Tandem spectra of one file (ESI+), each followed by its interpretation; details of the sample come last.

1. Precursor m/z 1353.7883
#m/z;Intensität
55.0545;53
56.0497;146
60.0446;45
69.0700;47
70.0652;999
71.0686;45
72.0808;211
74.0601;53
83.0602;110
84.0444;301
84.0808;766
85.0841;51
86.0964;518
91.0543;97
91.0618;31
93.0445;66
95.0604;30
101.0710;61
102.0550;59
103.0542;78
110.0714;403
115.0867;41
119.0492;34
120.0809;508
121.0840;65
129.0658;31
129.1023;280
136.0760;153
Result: Low-mass fragments fit 136.0760 C8H10NO+, 129.1023 C6H13N2O+, 120.0809 C8H10N+, 110.0714 C5H8N3+, 103.0542 C8H7+, 102.0550 C4H8NO2+, 101.0710 C4H9N2O+, 93.0445 C5H5N2+, 91.0543 C7H7+, 86.0964 C5H12N+, 84.0808 C5H10N+, 84.0444 C4H6NO+, 83.0602 C4H7N2+, 74.0601 C3H8NO+, 72.0808 C4H10N+, 70.0652 C4H8N+, 56.0497 C3H6N+, 55.0545 C4H7+. Often a marker: 136.0760 (tyrosine immonium), 120.0809 (phenylalanine immonium), 110.0714 (histidine immonium); isomers are possible. RT 295 s.

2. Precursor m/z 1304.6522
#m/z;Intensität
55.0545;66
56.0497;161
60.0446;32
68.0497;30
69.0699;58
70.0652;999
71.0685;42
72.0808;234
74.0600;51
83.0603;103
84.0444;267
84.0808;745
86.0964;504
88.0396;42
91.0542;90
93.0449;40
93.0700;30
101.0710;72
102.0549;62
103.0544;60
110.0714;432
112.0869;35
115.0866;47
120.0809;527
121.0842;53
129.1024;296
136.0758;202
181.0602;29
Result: Low-mass fragments fit 136.0758 C8H10NO+, 129.1024 C6H13N2O+, 120.0809 C8H10N+, 110.0714 C5H8N3+, 103.0544 C8H7+, 102.0549 C4H8NO2+, 101.0710 C4H9N2O+, 91.0542 C7H7+, 86.0964 C5H12N+, 84.0808 C5H10N+, 84.0444 C4H6NO+, 83.0603 C4H7N2+, 74.0600 C3H8NO+, 72.0808 C4H10N+, 70.0652 C4H8N+, 69.0699 C5H9+, 56.0497 C3H6N+, 55.0545 C4H7+. Often a marker: 136.0758 (tyrosine immonium), 120.0809 (phenylalanine immonium), 110.0714 (histidine immonium); isomers are possible. RT 295 s.

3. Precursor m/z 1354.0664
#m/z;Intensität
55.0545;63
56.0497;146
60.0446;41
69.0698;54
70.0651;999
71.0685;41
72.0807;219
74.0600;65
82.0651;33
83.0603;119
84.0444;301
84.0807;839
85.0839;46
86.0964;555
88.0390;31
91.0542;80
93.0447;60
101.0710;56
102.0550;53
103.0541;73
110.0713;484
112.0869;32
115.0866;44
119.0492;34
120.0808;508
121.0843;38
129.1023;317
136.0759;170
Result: Low-mass fragments fit 136.0759 C8H10NO+, 129.1023 C6H13N2O+, 120.0808 C8H10N+, 110.0713 C5H8N3+, 103.0541 C8H7+, 102.0550 C4H8NO2+, 101.0710 C4H9N2O+, 93.0447 C5H5N2+, 91.0542 C7H7+, 86.0964 C5H12N+, 84.0807 C5H10N+, 84.0444 C4H6NO+, 83.0603 C4H7N2+, 74.0600 C3H8NO+, 72.0807 C4H10N+, 70.0651 C4H8N+, 69.0698 C5H9+, 56.0497 C3H6N+, 55.0545 C4H7+. Often a marker: 136.0759 (tyrosine immonium), 120.0808 (phenylalanine immonium), 110.0713 (histidine immonium); isomers are possible. RT 295 s.

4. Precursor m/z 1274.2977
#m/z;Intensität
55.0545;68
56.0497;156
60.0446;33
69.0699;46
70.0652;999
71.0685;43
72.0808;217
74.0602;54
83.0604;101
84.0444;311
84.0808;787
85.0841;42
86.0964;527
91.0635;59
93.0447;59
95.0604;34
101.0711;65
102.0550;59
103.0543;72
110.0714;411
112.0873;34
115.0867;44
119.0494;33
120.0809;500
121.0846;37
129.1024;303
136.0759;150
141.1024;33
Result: Low-mass fragments fit 136.0759 C8H10NO+, 129.1024 C6H13N2O+, 120.0809 C8H10N+, 110.0714 C5H8N3+, 103.0543 C8H7+, 102.0550 C4H8NO2+, 101.0711 C4H9N2O+, 93.0447 C5H5N2+, 86.0964 C5H12N+, 84.0808 C5H10N+, 84.0444 C4H6NO+, 83.0604 C4H7N2+, 74.0602 C3H8NO+, 72.0808 C4H10N+, 70.0652 C4H8N+, 56.0497 C3H6N+, 55.0545 C4H7+. Often a marker: 120.0809 (phenylalanine immonium), 110.0714 (histidine immonium), 86.0964 (leucine or isoleucine immonium); isomers are possible. RT 295 s.

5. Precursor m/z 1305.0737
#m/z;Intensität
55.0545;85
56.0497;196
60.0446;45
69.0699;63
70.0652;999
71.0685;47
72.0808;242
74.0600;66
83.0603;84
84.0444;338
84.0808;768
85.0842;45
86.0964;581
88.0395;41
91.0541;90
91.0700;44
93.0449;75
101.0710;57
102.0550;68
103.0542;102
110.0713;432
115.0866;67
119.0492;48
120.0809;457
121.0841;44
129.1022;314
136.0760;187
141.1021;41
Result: Low-mass fragments fit 136.0760 C8H10NO+, 129.1022 C6H13N2O+, 120.0809 C8H10N+, 115.0866 C5H11N2O+, 110.0713 C5H8N3+, 103.0542 C8H7+, 102.0550 C4H8NO2+, 101.0710 C4H9N2O+, 93.0449 C5H5N2+, 91.0541 C7H7+, 86.0964 C5H12N+, 84.0808 C5H10N+, 84.0444 C4H6NO+, 83.0603 C4H7N2+, 74.0600 C3H8NO+, 72.0808 C4H10N+, 70.0652 C4H8N+, 69.0699 C5H9+, 56.0497 C3H6N+, 55.0545 C4H7+. Often a marker: 136.0760 (tyrosine immonium), 120.0809 (phenylalanine immonium), 110.0713 (histidine immonium); isomers are possible. RT 296 s.

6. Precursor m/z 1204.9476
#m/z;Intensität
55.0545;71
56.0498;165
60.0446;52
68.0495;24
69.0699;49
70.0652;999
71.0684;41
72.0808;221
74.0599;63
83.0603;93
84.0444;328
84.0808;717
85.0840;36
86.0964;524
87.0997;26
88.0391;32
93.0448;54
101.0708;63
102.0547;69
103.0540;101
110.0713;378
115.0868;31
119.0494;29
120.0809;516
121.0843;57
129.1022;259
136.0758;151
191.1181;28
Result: Low-mass fragments fit 136.0758 C8H10NO+, 129.1022 C6H13N2O+, 120.0809 C8H10N+, 110.0713 C5H8N3+, 103.0540 C8H7+, 102.0547 C4H8NO2+, 101.0708 C4H9N2O+, 93.0448 C5H5N2+, 86.0964 C5H12N+, 84.0808 C5H10N+, 84.0444 C4H6NO+, 83.0603 C4H7N2+, 74.0599 C3H8NO+, 72.0808 C4H10N+, 70.0652 C4H8N+, 60.0446 C2H6NO+, 56.0498 C3H6N+, 55.0545 C4H7+. Often a marker: 136.0758 (tyrosine immonium), 120.0809 (phenylalanine immonium), 110.0713 (histidine immonium); isomers are possible. RT 296 s.

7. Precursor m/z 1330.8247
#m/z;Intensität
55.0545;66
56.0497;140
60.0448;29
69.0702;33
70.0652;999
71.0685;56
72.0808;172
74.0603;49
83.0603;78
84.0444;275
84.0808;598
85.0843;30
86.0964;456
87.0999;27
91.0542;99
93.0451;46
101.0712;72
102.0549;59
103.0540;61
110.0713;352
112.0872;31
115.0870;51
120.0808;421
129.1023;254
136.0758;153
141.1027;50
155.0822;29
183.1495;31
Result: Low-mass fragments fit 141.1027 C7H13N2O+, 136.0758 C8H10NO+, 129.1023 C6H13N2O+, 120.0808 C8H10N+, 115.0870 C5H11N2O+, 110.0713 C5H8N3+, 103.0540 C8H7+, 102.0549 C4H8NO2+, 101.0712 C4H9N2O+, 91.0542 C7H7+, 86.0964 C5H12N+, 84.0808 C5H10N+, 84.0444 C4H6NO+, 83.0603 C4H7N2+, 72.0808 C4H10N+, 70.0652 C4H8N+, 56.0497 C3H6N+, 55.0545 C4H7+. Often a marker: 136.0758 (tyrosine immonium), 120.0808 (phenylalanine immonium), 110.0713 (histidine immonium); isomers are possible. RT 297 s.

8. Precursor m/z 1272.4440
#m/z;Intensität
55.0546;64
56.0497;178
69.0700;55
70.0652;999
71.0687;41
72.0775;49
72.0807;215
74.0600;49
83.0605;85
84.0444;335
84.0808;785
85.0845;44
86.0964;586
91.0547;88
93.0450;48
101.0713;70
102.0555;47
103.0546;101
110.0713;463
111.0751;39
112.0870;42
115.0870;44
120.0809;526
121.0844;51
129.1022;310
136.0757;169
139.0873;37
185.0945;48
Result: Low-mass fragments fit 136.0757 C8H10NO+, 129.1022 C6H13N2O+, 120.0809 C8H10N+, 110.0713 C5H8N3+, 103.0546 C8H7+, 101.0713 C4H9N2O+, 91.0547 C7H7+, 86.0964 C5H12N+, 84.0808 C5H10N+, 84.0444 C4H6NO+, 83.0605 C4H7N2+, 72.0807 C4H10N+, 70.0652 C4H8N+, 69.0700 C5H9+, 56.0497 C3H6N+, 55.0546 C4H7+. Often a marker: 136.0757 (tyrosine immonium), 120.0809 (phenylalanine immonium), 110.0713 (histidine immonium); isomers are possible. RT 297 s.

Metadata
Organism or sample type: Mus musculus
Instrument: Q Exactive
Material: blood serum
Extract: 70% methanol
Study: BAAT knockout mouse metabolome
MassIVE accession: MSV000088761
